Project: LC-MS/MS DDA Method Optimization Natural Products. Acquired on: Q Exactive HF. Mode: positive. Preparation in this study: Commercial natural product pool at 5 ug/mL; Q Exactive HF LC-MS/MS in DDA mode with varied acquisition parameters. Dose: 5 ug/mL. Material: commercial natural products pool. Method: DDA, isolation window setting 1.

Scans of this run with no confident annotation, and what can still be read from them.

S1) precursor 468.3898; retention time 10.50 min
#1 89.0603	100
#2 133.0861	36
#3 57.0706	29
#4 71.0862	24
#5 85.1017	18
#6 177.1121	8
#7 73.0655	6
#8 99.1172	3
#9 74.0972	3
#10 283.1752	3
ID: Tentatively Hexaethylene glycol monododecyl ether, CCCCCCCCCCCCOCCOCCOCCOCCOCCOCCO or a related isomer (C24H50O7, [M+NH4]+). Likely class: Organooxygen compounds. (p = 0.57).
Peak formulas, by exact mass: 57.0706 = C4H9+ | 71.0862 = C5H11+ | 73.0655 = C4H9O+ | 85.1017 = C6H13+
Structure candidates for C24H50O7 [M+NH4]+, most likely first: Hexaethylene glycol monododecyl ether, CCCCCCCCCCCCOCCOCCOCCOCCOCCOCCO (57%) | other (43%)

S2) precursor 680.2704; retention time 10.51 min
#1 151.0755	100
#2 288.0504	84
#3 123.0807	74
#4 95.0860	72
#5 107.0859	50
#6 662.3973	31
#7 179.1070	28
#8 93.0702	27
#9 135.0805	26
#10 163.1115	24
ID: Likely formula C36H41NO12 ([M+H]+, ion C36H42NO12+). Likely class: Naphthofurans. (p = 0.71).
Peak formulas, by exact mass: 93.0702 = C7H9+ | 95.0860 = C7H11+ | 107.0859 = C8H11+ | 123.0807 = C8H11O+ | 135.0805 = C9H11O+ | 151.0755 = C9H11O2+ | 163.1115 = C11H15O+ | 179.1070 = C11H15O2+ | 288.0504 = C14H10NO6+

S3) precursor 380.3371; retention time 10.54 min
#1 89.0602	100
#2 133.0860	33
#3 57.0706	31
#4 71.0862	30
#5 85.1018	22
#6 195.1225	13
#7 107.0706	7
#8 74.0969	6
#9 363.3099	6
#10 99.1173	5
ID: [M+NH4]+ of C20H42O5; probably 3,6,9,12-Tetraoxatetracosan-1-ol, CCCCCCCCCCCCOCCOCCOCCOCCO or a near isomer. Likely class: Organooxygen compounds. (p = 0.81).
Peak formulas, by exact mass: 57.0706 = C4H9+ | 71.0862 = C5H11+ | 85.1018 = C6H13+ | 99.1173 = C7H15+ | 107.0706 = C4H11O3+ | 195.1225 = C8H19O5+ | 363.3099 = C20H43O5+
Structure candidates for C20H42O5 [M+NH4]+, most likely first: 3,6,9,12-Tetraoxatetracosan-1-ol, CCCCCCCCCCCCOCCOCCOCCOCCO (81%) | 2-[2-[2-[2-(5-methylundecoxy)ethoxy]ethoxy]ethoxy]ethanol, CCCCCCC(C)CCCCOCCOCCOCCOCCO (5%) | other (14%)

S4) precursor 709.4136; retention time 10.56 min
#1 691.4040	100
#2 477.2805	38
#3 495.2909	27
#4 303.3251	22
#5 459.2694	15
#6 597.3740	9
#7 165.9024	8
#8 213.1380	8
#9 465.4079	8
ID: Tentative composition C36H62NaO12+. A better scan would help confirm this.

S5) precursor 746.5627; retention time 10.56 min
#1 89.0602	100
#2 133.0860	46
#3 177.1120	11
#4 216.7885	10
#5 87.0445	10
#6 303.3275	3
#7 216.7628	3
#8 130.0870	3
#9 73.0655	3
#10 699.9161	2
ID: Likely formula C37H76O13 ([M+NH4]+, ion C37H80NO13+). Likely class: Organooxygen compounds. (p = 0.88).
Peak formulas, by exact mass: 87.0445 = C4H7O2+ | 89.0602 = C4H9O2+ | 133.0860 = C6H13O3+ | 177.1120 = C8H17O4+
Structure candidates for C37H76O13 [M+NH4]+, most likely first: CCCCCCCCCCCCCOCCOCCOCCOCCOCCOCCOCCOCCOCCOCCOCCOCCO (46%) | CC(C)CCCCCCCCCCOCCOCCOCCOCCOCCOCCOCCOCCOCCOCCOCCOCCO (4%) | other (50%)

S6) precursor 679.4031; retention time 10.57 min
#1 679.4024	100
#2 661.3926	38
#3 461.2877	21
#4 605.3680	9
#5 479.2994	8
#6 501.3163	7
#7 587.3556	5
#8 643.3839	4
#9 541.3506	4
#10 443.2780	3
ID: Tentatively CCC1(C2OC(C3OC(O)(CO)C(C)CC3C)CC2C)CCC(C2(C)CCC3(CC(O)C(C)C(C(C)C(O)C(C)C(=O)O)O3)O2)O1 or a related isomer (C35H60O11, [M+Na]+). Likely class: Fatty Acyls. (p = 0.52).
Peak formulas, by exact mass: 443.2780 = C25H40NaO5+ | 461.2877 = C25H42NaO6+ | 479.2994 = C25H44NaO7+ | 541.3506 = C31H50NaO6+ | 587.3556 = C32H52NaO8+ | 661.3926 = C35H58NaO10+ | 679.4024 = C35H60NaO11+ (precursor)
Structure candidates for C35H60O11 [M+Na]+, most likely first: CCC1(C2OC(C3OC(O)(CO)C(C)CC3C)CC2C)CCC(C2(C)CCC3(CC(O)C(C)C(C(C)C(O)C(C)C(=O)O)O3)O2)O1 (34%) | CCC1(C2OC(C3OC(O)(CO)C(C)CC3C)CC2C)CCC(C2(C)CCC3(CC(O)C(C)C(C(C)C(O)CCC(=O)O)O3)O2)O1 (4%) | CCC1(C2CCC(C)(C3OC(C4OC(O)(CO)C(C)CC4C)CC3C)O2)CCC2(CC(O)C(C)C(C(C)C(O)C(C)C(=O)O)O2)O1 (in silico) (4%) | Monensin B, COC(C(C)C(=O)O)C(C)C1OC2(CCC(C)(C3CCC(C)(C4OC(C5OC(O)(CO)C(C)CC5C)CC4C)O3)O2)CC(O)C1C (4%) | other (54%)

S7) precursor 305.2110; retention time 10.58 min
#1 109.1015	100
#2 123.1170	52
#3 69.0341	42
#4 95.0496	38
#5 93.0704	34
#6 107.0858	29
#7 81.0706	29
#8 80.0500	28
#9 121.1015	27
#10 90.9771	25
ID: Likely formula C19H28O3 ([M+H]+, ion C19H29O3+). (p = 0.76).
Peak formulas, by exact mass: 69.0341 = C4H5O+ | 81.0706 = C6H9+ | 93.0704 = C7H9+ | 95.0496 = C6H7O+ | 107.0858 = C8H11+ | 109.1015 = C8H13+ | 121.1015 = C9H13+ | 123.1170 = C9H15+

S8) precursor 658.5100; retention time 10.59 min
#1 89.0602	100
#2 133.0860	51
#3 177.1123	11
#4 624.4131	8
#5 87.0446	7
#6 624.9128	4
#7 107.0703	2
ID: Likely formula C33H68O11 ([M+NH4]+, ion C33H72NO11+). Likely class: Organooxygen compounds. (p = 0.77).
Peak formulas, by exact mass: 87.0446 = C4H7O2+ | 89.0602 = C4H9O2+ | 133.0860 = C6H13O3+ | 177.1123 = C8H17O4+
Structure candidates for C33H68O11 [M+NH4]+, most likely first: C13-Alcohol-10-ethoxylate, CCCCCCCCCCCCCOCCOCCOCCOCCOCCOCCOCCOCCOCCOCCO (23%) | CCCCCCCCCCCC(C)OCCOCCOCCOCCOCCOCCOCCOCCOCCOCCO (20%) | CC(C)CCCCCCCCCCOCCOCCOCCOCCOCCOCCOCCOCCOCCOCCO (5%) | other (52%)

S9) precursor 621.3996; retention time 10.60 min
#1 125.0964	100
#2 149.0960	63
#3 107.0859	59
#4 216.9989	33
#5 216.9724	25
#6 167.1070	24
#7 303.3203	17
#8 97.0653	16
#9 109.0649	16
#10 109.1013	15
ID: Tentative composition C35H57O9+. (p = 0.77).
Peak formulas, by exact mass: 97.0653 = C6H9O+ | 107.0859 = C8H11+ | 109.0649 = C7H9O+ | 109.1013 = C8H13+ | 125.0964 = C8H13O+ | 149.0960 = C10H13O+ | 167.1070 = C10H15O2+ | 216.9989 = C7H5O8+

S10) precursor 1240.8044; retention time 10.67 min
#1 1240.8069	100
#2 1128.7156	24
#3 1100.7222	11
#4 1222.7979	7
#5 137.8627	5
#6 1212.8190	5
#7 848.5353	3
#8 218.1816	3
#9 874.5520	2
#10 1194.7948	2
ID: Tentatively CC=CCC(C)C(O)C1C(=O)NC(CC)C(=O)N(C)CC(=O)N(C)C(CC(C)C)C(=O)NC(C(C)C)C(=O)N(C)C(CC(C)C)C(=O)NC(C)C(=O)NC(C)C(=O)N(C)C(CC(C)C)C(=O)N(CC)C(C(C)C)C(=O)N(C)C(C(C)C)C(=O)N1C or a related isomer (C62H111N11O12, [M+K]+). Likely class: Peptidomimetics. (p = 0.53).
Peak formulas, by exact mass: 1128.7156 = C55H99KN11O11+ | 1222.7979 = C62H109KN11O11+ | 1240.8069 = C62H111KN11O12+ (precursor)

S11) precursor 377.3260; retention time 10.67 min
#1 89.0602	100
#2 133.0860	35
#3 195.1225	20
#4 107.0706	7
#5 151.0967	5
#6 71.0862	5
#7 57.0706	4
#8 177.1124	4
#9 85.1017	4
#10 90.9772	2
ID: Tentatively 2-[2-[2-(2-tridecoxyethoxy)ethoxy]ethoxy]ethanol, CCCCCCCCCCCCCOCCOCCOCCOCCO or a related isomer (C21H44O5, [M+H]+). Likely class: Organooxygen compounds. (p = 0.58).
Peak formulas, by exact mass: 57.0706 = C4H9+ | 71.0862 = C5H11+ | 107.0706 = C4H11O3+ | 151.0967 = C6H15O4+ | 195.1225 = C8H19O5+
Structure candidates for C21H44O5 [M+H]+, most likely first: 2-[2-[2-(2-tridecoxyethoxy)ethoxy]ethoxy]ethanol, CCCCCCCCCCCCCOCCOCCOCCOCCO (58%) | other (42%)

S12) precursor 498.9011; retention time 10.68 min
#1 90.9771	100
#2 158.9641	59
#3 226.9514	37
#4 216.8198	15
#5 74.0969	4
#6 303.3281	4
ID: Reads as salt cluster ion (C7H3O10F6Na6+). (p = 0.96)

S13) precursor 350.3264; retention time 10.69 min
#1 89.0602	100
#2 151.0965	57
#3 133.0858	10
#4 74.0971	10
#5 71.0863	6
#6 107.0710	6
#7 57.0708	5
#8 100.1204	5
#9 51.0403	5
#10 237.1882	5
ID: Tentatively 2-[2-(2-tridecoxyethoxy)ethoxy]ethanol, CCCCCCCCCCCCCOCCOCCOCCO or a related isomer (C19H40O4, [M+NH4]+). Likely class: Organooxygen compounds. (p = 0.65).
Peak formulas, by exact mass: 57.0708 = C4H9+ | 71.0863 = C5H11+ | 107.0710 = C4H11O3+ | 151.0965 = C6H15O4+
Structure candidates for C19H40O4 [M+NH4]+, most likely first: 2-[2-(2-tridecoxyethoxy)ethoxy]ethanol, CCCCCCCCCCCCCOCCOCCOCCO (65%) | 2-[2-(2-tridecan-2-yloxyethoxy)ethoxy]ethanol, CCCCCCCCCCCC(C)OCCOCCOCCO (3%) | other (32%)

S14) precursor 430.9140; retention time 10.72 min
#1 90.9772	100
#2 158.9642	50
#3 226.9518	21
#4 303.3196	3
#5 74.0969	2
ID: Reads as salt cluster ion (C6H6O12Na7+). (p = 0.84)

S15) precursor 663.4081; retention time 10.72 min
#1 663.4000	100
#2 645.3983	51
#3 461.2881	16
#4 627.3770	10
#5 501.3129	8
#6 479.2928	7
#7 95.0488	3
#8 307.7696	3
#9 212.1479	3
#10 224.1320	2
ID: Neutral losses: H2O to 645.3983. Low-mass fragments fit 95.0488 C6H7O+. No confident formula. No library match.

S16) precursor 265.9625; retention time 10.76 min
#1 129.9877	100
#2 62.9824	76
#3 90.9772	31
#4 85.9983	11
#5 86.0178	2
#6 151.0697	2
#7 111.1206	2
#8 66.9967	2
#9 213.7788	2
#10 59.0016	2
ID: Reads as inorganic or metal-containing ion. (p = 0.80)

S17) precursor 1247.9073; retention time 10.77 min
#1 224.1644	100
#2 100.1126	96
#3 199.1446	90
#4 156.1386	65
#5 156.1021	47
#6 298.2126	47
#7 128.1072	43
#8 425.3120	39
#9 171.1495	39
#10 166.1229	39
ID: Likely formula C64H115N11O12 ([M+NH4]+, ion C64H119N12O12+). Likely class: Peptidomimetics. (p = 0.98).
Peak formulas, by exact mass: 100.1126 = C6H14N+ | 128.1072 = C7H14NO+ | 156.1021 = C8H14NO2+ | 156.1386 = C9H18NO+ | 166.1229 = C10H16NO+ | 171.1495 = C9H19N2O+ | 199.1446 = C10H19N2O2+ | 224.1644 = C13H22NO2+ | 298.2126 = C15H28N3O3+
Structure candidates for C64H115N11O12 [M+NH4]+, most likely first: CC=CCC(C)C(O)C1C(=O)NC(CC)C(=O)N(C)CC(=O)N(C)C(CC(C)C)C(=O)NC(C(C)C)C(=O)N(C)C(CC(C)C)C(=O)NC(C(C)C)C(=O)NC(C)C(=O)N(C)C(CC(C)C)C(=O)N(C)C(CC(C)C)C(=O)N(C)C(C(C)C)C(=O)N1C (19%) | CC=CCC(C)C(O)C1C(=O)NC(CCC)C(=O)N(C)CC(=O)N(C)C(CC(C)C)C(=O)NC(CC(C)C)C(=O)N(C)C(CC(C)C)C(=O)NC(C)C(=O)NC(C)C(=O)N(C)C(CC(C)C)C(=O)N(C)C(CC(C)C)C(=O)N(C)C(C(C)C)C(=O)N1C (3%) | other (78%)

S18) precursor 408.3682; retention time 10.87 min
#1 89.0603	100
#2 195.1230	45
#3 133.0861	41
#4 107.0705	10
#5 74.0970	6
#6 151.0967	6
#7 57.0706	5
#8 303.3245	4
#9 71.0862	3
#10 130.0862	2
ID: Tentatively 2-[2-[2-(2-tetradecoxyethoxy)ethoxy]ethoxy]ethanol, CCCCCCCCCCCCCCOCCOCCOCCOCCO or a related isomer (C22H46O5, [M+NH4]+). Likely class: Organooxygen compounds. (p = 0.65).
Peak formulas, by exact mass: 57.0706 = C4H9+ | 107.0705 = C4H11O3+ | 151.0967 = C6H15O4+ | 195.1230 = C8H19O5+
Structure candidates for C22H46O5 [M+NH4]+, most likely first: 2-[2-[2-(2-tetradecoxyethoxy)ethoxy]ethoxy]ethanol, CCCCCCCCCCCCCCOCCOCCOCCOCCO (65%) | other (35%)

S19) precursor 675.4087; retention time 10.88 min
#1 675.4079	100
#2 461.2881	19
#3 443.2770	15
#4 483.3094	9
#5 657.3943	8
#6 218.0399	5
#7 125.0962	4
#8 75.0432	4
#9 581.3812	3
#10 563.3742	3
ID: Likely formula C36H60O10 ([M+Na]+, ion C36H60NaO10+). (p = 0.88).
Peak formulas, by exact mass: 75.0432 = C3H7O2+ | 125.0962 = C8H13O+ | 443.2770 = C25H40NaO5+ | 461.2881 = C25H42NaO6+ | 483.3094 = C28H44NaO5+ | 581.3812 = C34H54NaO6+ | 675.4079 = C36H60NaO10+ (precursor)
Structure candidates for C36H60O10 [M+Na]+, most likely first: CCC1(C2OC(C3OC(C)(O)C(C)CC3C)CC2C)C=CC(C2(C)CCC3(CC(O)C(C)C(C(C)C(OC)C(C)C(=O)O)O3)O2)O1 (in silico) (15%) | CCC12CCC(O1)C1(C)CCC3(CC(O)C(C)C(O3)C(C)C(OC)C(C)C(=O)OCC3(O)OC(C(C)CC3C)C3CC(C)C2O3)O1 (8%) | other (77%)

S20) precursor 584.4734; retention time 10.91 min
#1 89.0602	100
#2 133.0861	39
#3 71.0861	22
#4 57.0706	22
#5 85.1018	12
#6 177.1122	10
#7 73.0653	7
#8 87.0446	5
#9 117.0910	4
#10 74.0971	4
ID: Tentatively CCCCCCCCCCCCCCOCCOCCOCCOCCOCCOCCOCCOCCO or a related isomer (C30H62O9, [M+NH4]+). Likely class: Organooxygen compounds. (p = 0.61).
Peak formulas, by exact mass: 57.0706 = C4H9+ | 71.0861 = C5H11+ | 73.0653 = C4H9O+ | 85.1018 = C6H13+ | 87.0446 = C4H7O2+ | 89.0602 = C4H9O2+ | 133.0861 = C6H13O3+ | 177.1122 = C8H17O4+
Structure candidates for C30H62O9 [M+NH4]+, most likely first: CCCCCCCCCCCCCCOCCOCCOCCOCCOCCOCCOCCOCCO (61%) | other (39%)

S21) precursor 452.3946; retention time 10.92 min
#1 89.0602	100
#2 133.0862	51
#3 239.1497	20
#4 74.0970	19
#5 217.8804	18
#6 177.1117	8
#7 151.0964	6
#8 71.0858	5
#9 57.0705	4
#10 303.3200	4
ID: Tentatively CCCCCCCCCCCCCCOCCOCCOCCOCCOCCO or a related isomer (C24H50O6, [M+NH4]+). Likely class: Organooxygen compounds. (p = 0.51).
Peak formulas, by exact mass: 57.0705 = C4H9+ | 71.0858 = C5H11+ | 151.0964 = C6H15O4+ | 239.1497 = C10H23O6+
Structure candidates for C24H50O6 [M+NH4]+, most likely first: CCCCCCCCCCCCCCOCCOCCOCCOCCOCCO (51%) | other (49%)

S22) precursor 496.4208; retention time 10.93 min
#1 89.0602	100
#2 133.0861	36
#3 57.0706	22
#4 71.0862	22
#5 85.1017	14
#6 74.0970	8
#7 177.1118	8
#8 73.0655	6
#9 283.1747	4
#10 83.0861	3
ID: Tentatively 3,6,9,12,15,18-Hexaoxadotriacontan-1-ol, CCCCCCCCCCCCCCOCCOCCOCCOCCOCCOCCO or a related isomer (C26H54O7, [M+NH4]+). Likely class: Organooxygen compounds. (p = 0.58).
Peak formulas, by exact mass: 57.0706 = C4H9+ | 71.0862 = C5H11+ | 73.0655 = C4H9O+ | 85.1017 = C6H13+ | 283.1747 = C12H27O7+
Structure candidates for C26H54O7 [M+NH4]+, most likely first: 3,6,9,12,15,18-Hexaoxadotriacontan-1-ol, CCCCCCCCCCCCCCOCCOCCOCCOCCOCCOCCO (58%) | other (42%)

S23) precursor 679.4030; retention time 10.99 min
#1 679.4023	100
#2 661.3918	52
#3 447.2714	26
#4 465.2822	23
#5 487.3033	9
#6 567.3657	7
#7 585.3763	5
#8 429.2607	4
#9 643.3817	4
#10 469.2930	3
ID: Tentatively Monensin B, COC(C(C)C(=O)O)C(C)C1OC2(CCC(C)(C3CCC(C)(C4OC(C5OC(O)(CO)C(C)CC5C)CC4C)O3)O2)CC(O)C1C or a related isomer (C35H60O11, [M+Na]+). Likely class: Fatty Acyls. (p = 0.52).
Peak formulas, by exact mass: 429.2607 = C24H38NaO5+ | 447.2714 = C24H40NaO6+ | 465.2822 = C24H42NaO7+ | 469.2930 = C27H42NaO5+ | 487.3033 = C27H44NaO6+ | 585.3763 = C33H54NaO7+ | 661.3918 = C35H58NaO10+ | 679.4023 = C35H60NaO11+ (precursor)
Structure candidates for C35H60O11 [M+Na]+, most likely first: Monensin B, COC(C(C)C(=O)O)C(C)C1OC2(CCC(C)(C3CCC(C)(C4OC(C5OC(O)(CO)C(C)CC5C)CC4C)O3)O2)CC(O)C1C (43%) | other (57%)

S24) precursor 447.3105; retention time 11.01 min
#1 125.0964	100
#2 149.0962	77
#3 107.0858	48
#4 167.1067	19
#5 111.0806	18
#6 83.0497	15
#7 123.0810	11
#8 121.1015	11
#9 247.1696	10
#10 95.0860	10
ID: Tentative composition C27H43O5+. (p = 0.74).
Peak formulas, by exact mass: 83.0497 = C5H7O+ | 95.0860 = C7H11+ | 107.0858 = C8H11+ | 111.0806 = C7H11O+ | 121.1015 = C9H13+ | 123.0810 = C8H11O+ | 125.0964 = C8H13O+ | 149.0962 = C10H13O+ | 167.1067 = C10H15O2+ | 247.1696 = C16H23O2+

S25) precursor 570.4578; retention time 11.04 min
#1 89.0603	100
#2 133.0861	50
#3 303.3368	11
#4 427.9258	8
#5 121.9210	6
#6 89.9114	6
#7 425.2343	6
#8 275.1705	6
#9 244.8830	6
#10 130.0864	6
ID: Likely formula C29H60O9 ([M+NH4]+, ion C29H64NO9+). Likely class: Organooxygen compounds. A better scan would help confirm this. (p = 0.86).
Peak formulas, by exact mass: 89.0603 = C4H9O2+ | 133.0861 = C6H13O3+
Structure candidates for C29H60O9 [M+NH4]+, most likely first: CCCCCCCCCCCCCOCCOCCOCCOCCOCCOCCOCCOCCO (29%) | CC(C)CCCCCCCCCCOCCOCCOCCOCCOCCOCCOCCOCCO (4%) | CCCCCCCCCCCCOCC(C)OCCOCCOCCOCCOCCOCCOCCO (3%) | other (64%)

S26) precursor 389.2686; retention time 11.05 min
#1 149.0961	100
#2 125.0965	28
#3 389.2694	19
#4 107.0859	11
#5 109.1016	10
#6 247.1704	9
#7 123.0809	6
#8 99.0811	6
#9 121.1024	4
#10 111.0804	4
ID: Tentative composition C24H37O4+. (p = 0.82).
Peak formulas, by exact mass: 99.0811 = C6H11O+ | 107.0859 = C8H11+ | 109.1016 = C8H13+ | 111.0804 = C7H11O+ | 123.0809 = C8H11O+ | 125.0965 = C8H13O+ | 149.0961 = C10H13O+ | 247.1704 = C16H23O2+ | 389.2694 = C24H37O4+ (precursor)

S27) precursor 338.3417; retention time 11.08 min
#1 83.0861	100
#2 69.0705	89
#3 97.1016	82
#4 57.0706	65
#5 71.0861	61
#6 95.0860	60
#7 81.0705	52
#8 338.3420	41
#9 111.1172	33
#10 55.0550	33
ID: Probably FA 22:1 amide, C22H43NO, as [M+H]+. (p = 0.85).
Peak formulas, by exact mass: 55.0550 = C4H7+ | 57.0706 = C4H9+ | 69.0705 = C5H9+ | 71.0861 = C5H11+ | 81.0705 = C6H9+ | 83.0861 = C6H11+ | 95.0860 = C7H11+ | 97.1016 = C7H13+ | 111.1172 = C8H15+ | 338.3420 = C22H44NO+ (precursor)

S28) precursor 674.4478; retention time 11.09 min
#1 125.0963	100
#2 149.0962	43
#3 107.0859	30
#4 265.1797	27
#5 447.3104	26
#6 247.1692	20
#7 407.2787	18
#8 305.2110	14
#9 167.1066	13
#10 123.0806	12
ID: Tentatively Monensin B, COC(C(C)C(=O)O)C(C)C1OC2(CCC(C)(C3CCC(C)(C4OC(C5OC(O)(CO)C(C)CC5C)CC4C)O3)O2)CC(O)C1C or a related isomer (C35H60O11, [M+NH4]+). Likely class: Fatty Acyls. (p = 0.52).
Peak formulas, by exact mass: 107.0859 = C8H11+ | 123.0806 = C8H11O+ | 125.0963 = C8H13O+ | 149.0962 = C10H13O+ | 167.1066 = C10H15O2+ | 247.1692 = C16H23O2+ | 265.1797 = C16H25O3+ | 305.2110 = C19H29O3+ | 407.2787 = C24H39O5+
Structure candidates for C35H60O11 [M+NH4]+, most likely first: Monensin B, COC(C(C)C(=O)O)C(C)C1OC2(CCC(C)(C3CCC(C)(C4OC(C5OC(O)(CO)C(C)CC5C)CC4C)O3)O2)CC(O)C1C (42%) | CCC1(C2OC(C3OC(O)(CO)C(C)CC3C)CC2C)CCC(C2(C)CCC3(CC(O)C(C)C(C(C)C(O)C(C)C(=O)O)O3)O2)O1 (5%) | other (53%)

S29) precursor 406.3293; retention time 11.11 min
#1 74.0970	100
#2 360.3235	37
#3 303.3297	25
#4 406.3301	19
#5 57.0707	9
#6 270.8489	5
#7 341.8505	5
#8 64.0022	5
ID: Tentative composition C23H45NNaO3+. A better scan would help confirm this. (p = 0.90).
Peak formulas, by exact mass: 57.0707 = C4H9+ | 74.0970 = C4H12N+ | 360.3235 = C22H43NNaO+ | 406.3301 = C23H45NNaO3+ (precursor)
Structure candidates for C23H45NO3 [M+Na]+, most likely first: Serinolamide A, CCCCCCCCCCCCCC=CCCC(=O)N(C)C(CO)COC (21%) | other (79%)

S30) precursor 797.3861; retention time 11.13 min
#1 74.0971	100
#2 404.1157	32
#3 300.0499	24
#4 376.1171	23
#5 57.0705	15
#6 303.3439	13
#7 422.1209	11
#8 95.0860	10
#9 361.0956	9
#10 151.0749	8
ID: Likely formula C42H56N2O13 ([M+H]+, ion C42H57N2O13+). A better scan would help confirm this. (p = 0.72).
Peak formulas, by exact mass: 57.0705 = C4H9+ | 74.0971 = C4H12N+ | 95.0860 = C7H11+ | 151.0749 = C9H11O2+ | 300.0499 = C15H10NO6+ | 404.1157 = C26H16N2O3+• | 422.1209 = C20H22O10+•

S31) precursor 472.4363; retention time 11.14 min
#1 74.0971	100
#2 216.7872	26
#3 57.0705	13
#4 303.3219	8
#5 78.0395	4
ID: Tentative composition C28H58NO4+. Likely class: Glycerolipids. (p = 0.81).
Peak formulas, by exact mass: 57.0705 = C4H9+ | 74.0971 = C4H12N+

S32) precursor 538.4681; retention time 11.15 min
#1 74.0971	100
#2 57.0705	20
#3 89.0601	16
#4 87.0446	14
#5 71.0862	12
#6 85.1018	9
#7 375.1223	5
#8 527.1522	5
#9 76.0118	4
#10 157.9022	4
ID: Tentative composition C29H64NO7+. (p = 0.80).
Peak formulas, by exact mass: 57.0705 = C4H9+ | 71.0862 = C5H11+ | 85.1018 = C6H13+ | 87.0446 = C4H7O2+

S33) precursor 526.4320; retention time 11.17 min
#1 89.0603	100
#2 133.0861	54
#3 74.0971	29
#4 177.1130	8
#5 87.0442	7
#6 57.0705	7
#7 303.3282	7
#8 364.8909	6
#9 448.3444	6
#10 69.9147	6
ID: Tentative composition C27H60NO8+. Likely class: Organooxygen compounds. (p = 0.62).
Peak formulas, by exact mass: 57.0705 = C4H9+ | 87.0442 = C4H7O2+

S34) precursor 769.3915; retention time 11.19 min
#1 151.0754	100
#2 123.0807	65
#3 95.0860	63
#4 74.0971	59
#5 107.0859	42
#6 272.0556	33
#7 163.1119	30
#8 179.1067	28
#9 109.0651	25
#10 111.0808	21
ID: Tentatively CCCNCc1c2c(O)c3c(O)c(C)c4c(c3c1O)C(=O)C(C)(OC=CC(OC)C(C)C(OC(C)=O)C(C)C(O)C(C)C(O)C(C)C=CC=C(C)C(=O)N2)O4 or a related isomer (C41H56N2O12, [M+H]+). (p = 0.52).
Peak formulas, by exact mass: 74.0971 = C4H12N+ | 95.0860 = C7H11+ | 107.0859 = C8H11+ | 109.0651 = C7H9O+ | 111.0808 = C7H11O+ | 123.0807 = C8H11O+ | 151.0754 = C9H11O2+ | 163.1119 = C11H15O+ | 179.1067 = C11H15O2+ | 272.0556 = C14H10NO5+
Structure candidates for C41H56N2O12 [M+H]+, most likely first: CCN(CC)C(=O)COc1cc2c(O)c3c(O)c(C)c4c(c13)C(=O)C(C)(OC=CC(OC)C(C)C(O)C(C)C(O)C(C)C(O)C(C)C=CC=C(C)C(=O)N2)O4 (29%) | CCCNCc1c2c(O)c3c(O)c(C)c4c(c3c1O)C(=O)C(C)(OC=CC(OC)C(C)C(OC(C)=O)C(C)C(O)C(C)C(O)C(C)C=CC=C(C)C(=O)N2)O4 (7%) | other (64%)
